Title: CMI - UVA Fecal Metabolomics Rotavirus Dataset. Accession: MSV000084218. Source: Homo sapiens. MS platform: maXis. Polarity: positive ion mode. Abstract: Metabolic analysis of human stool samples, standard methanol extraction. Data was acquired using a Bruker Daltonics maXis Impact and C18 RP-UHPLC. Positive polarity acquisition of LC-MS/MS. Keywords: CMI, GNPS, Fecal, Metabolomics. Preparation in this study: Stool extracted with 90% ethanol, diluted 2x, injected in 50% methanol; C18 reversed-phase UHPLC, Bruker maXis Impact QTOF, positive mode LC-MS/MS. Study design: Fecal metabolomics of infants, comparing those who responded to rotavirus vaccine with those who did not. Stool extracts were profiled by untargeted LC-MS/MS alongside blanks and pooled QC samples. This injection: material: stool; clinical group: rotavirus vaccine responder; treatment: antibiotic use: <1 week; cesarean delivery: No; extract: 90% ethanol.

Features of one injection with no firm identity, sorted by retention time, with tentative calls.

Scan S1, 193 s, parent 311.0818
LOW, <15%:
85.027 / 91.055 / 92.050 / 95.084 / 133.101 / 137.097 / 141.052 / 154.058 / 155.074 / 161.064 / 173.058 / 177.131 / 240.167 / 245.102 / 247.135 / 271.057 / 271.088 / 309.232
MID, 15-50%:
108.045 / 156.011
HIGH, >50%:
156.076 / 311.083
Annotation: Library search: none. No formula scored well. By mass alone: 108.045 C6H6NO+, 92.050 C6H6N+, 91.055 C7H7+.

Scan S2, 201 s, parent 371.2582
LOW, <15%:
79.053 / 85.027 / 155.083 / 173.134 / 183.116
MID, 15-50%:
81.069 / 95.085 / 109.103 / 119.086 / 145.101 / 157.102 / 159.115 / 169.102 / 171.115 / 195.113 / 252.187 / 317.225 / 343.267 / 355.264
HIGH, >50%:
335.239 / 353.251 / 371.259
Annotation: Ion formula C24H35O3+; adduct and structure open. A better scan would help confirm this.

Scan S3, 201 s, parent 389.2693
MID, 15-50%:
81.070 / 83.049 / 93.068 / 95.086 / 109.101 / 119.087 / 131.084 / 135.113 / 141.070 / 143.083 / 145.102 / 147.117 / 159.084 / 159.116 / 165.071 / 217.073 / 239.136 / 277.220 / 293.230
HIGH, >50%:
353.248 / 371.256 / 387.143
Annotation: Ion formula C24H37O4+; adduct and structure open.

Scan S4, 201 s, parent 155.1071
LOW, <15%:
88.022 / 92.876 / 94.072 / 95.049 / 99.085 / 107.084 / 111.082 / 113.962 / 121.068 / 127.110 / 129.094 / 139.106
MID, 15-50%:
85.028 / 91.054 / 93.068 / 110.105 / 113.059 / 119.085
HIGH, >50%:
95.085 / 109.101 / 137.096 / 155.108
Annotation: Ion formula C9H15O2+; adduct and structure open. A better scan would help confirm this.

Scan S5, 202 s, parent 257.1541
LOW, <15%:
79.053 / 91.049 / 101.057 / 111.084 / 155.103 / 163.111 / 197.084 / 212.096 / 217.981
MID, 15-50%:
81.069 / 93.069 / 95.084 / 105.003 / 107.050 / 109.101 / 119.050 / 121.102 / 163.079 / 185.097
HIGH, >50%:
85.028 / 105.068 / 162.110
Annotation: Tentative composition C17H21O2+. Some main peaks are unassigned, so the spectrum may be mixed.

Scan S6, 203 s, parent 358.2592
LOW, <15%:
83.048 / 85.028 [C4H5O2+] / 91.057 / 93.071 [C7H9+] / 96.089 / 98.101 / 105.034 [C7H5O+] / 116.070 / 116.107 [C6H14NO+] / 123.081 [C8H11O+] / 127.075 / 137.133 [C10H17+] / 144.102 [C7H14NO2+] / 145.049 [C6H9O4+] / 158.118 [C8H16NO2+] / 163.076 [C10H11O2+] / 299.186 [C16H27O5+] / 300.192
MID, 15-50%:
81.070 [C6H9+] / 95.085 [C7H11+] / 155.144 [C10H19O+]
HIGH, >50%:
358.260 [C19H36NO5+ (precursor)]
Annotation: C19H36NO5+; most likely C19H35NO5 as [M+H]+. No structure assigned. Estimated probability 0.75.

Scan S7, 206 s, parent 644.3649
LOW, <15%:
80.054 / 84.081 [C5H10N+] / 87.044 [C4H7O2+] / 101.024 [C4H5O3+] / 102.056 / 102.090 / 123.080 [C8H11O+] / 124.082 / 131.088 / 137.098 / 145.105 / 149.060 [C9H9O2+] / 168.107 / 177.113 / 213.076 [C10H13O5+] / 245.122 / 365.234
MID, 15-50%:
89.060 [C4H9O2+] / 126.091 [C7H12NO+] / 133.087 [C6H13O3+] / 144.102 [C7H14NO2+]
HIGH, >50%:
244.119
Annotation: Tentative composition C28H50N7O10+. The call may need more than this one scan. Estimated probability 0.60.

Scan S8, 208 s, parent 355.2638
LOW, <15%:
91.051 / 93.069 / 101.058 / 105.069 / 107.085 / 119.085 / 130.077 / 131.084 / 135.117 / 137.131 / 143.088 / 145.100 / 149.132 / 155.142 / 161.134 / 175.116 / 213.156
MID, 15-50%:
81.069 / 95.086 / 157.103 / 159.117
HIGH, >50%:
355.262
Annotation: Tentative composition C24H35O2+.
